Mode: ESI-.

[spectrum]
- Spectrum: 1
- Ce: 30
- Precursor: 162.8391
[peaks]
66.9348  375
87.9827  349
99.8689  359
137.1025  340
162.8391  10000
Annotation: Reads as inorganic or metal-containing ion. Confidence 0.65. RT 11.9 min.

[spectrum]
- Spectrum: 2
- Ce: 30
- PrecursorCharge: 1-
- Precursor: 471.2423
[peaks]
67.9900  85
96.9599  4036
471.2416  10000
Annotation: Tentatively Ursodeoxycholic acid 3-sulfate, CC(CCC(=O)O)C1CCC2C3C(O)CC4CC(OS(=O)(=O)O)CCC4(C)C3CCC12C or a related isomer (C24H40O7S, [M-H]-). Likely class: Steroids and steroid derivatives. This scan alone may not settle the call. Confidence 0.65. RT 11.9 min.
Ranked candidates for C24H40O7S [M-H]-: 0.09 Ursodeoxycholic acid 3-sulfate, CC(CCC(=O)O)C1CCC2C3C(O)CC4CC(OS(=O)(=O)O)CCC4(C)C3CCC12C; 0.08 3-Ketopetromyzonol sulfate, CC(CCCOS(=O)(=O)O)C1CCC2C3C(O)CC4CC(=O)CCC4(C)C3CC(O)C12C; 0.05 CC(CCCOS(=O)(=O)O)C1CCCC2C1C(O)CC1C2C(O)CC2CC(=O)CCC21C; 0.04 deoxycholic acid 12-sulfate, CC(CCC(=O)O)C1CCC2C3CCC4CC(O)CCC4(C)C3CC(OS(=O)(=O)O)C12C; 0.74 not listed
Peak assignments: 471.2416 C24H39O7S- precursor; 96.9599 HO4S-

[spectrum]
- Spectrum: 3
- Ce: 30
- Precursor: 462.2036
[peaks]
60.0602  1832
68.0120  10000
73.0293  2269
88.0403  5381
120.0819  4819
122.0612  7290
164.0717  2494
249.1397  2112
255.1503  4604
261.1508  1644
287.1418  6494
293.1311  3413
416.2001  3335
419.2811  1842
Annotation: Best ion formula, uncertain: C26H28N3O5-. Confidence 0.70. RT 11.9 min.
Peak assignments: 287.1418 C19H17N3-•; 255.1503 C16H19N2O-; 249.1397 C17H17N2-; 164.0717 C9H10NO2-; 122.0612 C7H8NO-; 120.0819 C8H10N-; 88.0403 C3H6NO2-; 73.0293 C3H5O2-

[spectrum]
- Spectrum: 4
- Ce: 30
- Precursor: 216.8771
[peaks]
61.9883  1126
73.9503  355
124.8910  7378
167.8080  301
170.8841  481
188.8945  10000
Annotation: Reads as inorganic or metal-containing ion. Confidence 0.80. RT 12.0 min.

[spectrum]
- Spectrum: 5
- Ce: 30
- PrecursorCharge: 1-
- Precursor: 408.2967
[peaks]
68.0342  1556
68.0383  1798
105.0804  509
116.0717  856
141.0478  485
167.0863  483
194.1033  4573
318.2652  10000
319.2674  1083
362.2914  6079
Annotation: Best ion formula, uncertain: C20H42NO7-. This scan alone may not settle the call. Confidence 0.72. RT 11.9 min.
Peak assignments: 362.2914 C19H40NO5- (CH2O2 lost); 318.2652 C17H36NO4- (C3H6O3 lost); 194.1033 C7H16NO5-; 167.0863 C13H11-; 116.0717 C5H10NO2-

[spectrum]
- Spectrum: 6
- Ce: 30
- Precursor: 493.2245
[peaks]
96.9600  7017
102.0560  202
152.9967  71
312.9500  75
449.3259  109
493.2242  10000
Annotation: Tentatively Ursodeoxycholic acid 3-sulfate, CC(CCC(=O)O)C1CCC2C3C(O)CC4CC(OS(=O)(=O)O)CCC4(C)C3CCC12C or a related isomer (C24H40O7S, [M+Na-2H]-). Likely class: Steroids and steroid derivatives. Another ion of the same compound would help confirm this. Confidence 0.65. RT 12.0 min.
Peak assignments: 493.2242 C24H38NaO7S- precursor; 96.9600 HO4S-

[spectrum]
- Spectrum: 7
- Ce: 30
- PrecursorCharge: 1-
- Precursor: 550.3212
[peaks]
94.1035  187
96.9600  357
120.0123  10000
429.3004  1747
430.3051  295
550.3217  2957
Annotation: C30H48NO6S-; most likely C30H49NO6S as [M-H]-. No structure assigned. Confidence 0.85. RT 11.9 min.
Ranked candidates for C30H49NO6S [M-H]-: 0.08 CC(CCC(SCC(N)C(=O)O)C(C)C(=O)O)C1CCC2C3C(=O)CC4CC(O)CCC4(C)C3CCC12C (in silico); 0.03 CC(CCCC(C)C1CCC2C3C(O)CC4CC(=O)CC(SCC(N)C(=O)O)C4(C)C3CCC12C)C(=O)O (in silico); 0.89 not listed
Peak assignments: 550.3217 C30H48NO6S- precursor; 429.3004 C27H41O4-; 120.0123 C3H6NO2S-

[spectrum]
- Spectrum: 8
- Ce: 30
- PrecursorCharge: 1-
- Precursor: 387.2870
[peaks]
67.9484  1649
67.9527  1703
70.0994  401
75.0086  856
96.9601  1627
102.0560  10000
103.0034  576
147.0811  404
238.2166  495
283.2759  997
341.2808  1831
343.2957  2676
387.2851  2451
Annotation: Best ion formula, uncertain: C20H39N2O5-. Confidence 0.66. RT 12.0 min.
Peak assignments: 387.2851 C20H39N2O5- precursor; 343.2957 C19H39N2O3- (CO2 lost); 341.2808 C19H37N2O3- (CH2O2 lost); 283.2759 C17H35N2O-; 238.2166 C15H28NO-; 147.0811 C10H11O-; 103.0034 C3H3O4-; 102.0560 C4H8NO2-; 75.0086 C2H3O3-

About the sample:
MS platform: Thermo Scientific Q Exactive Plus
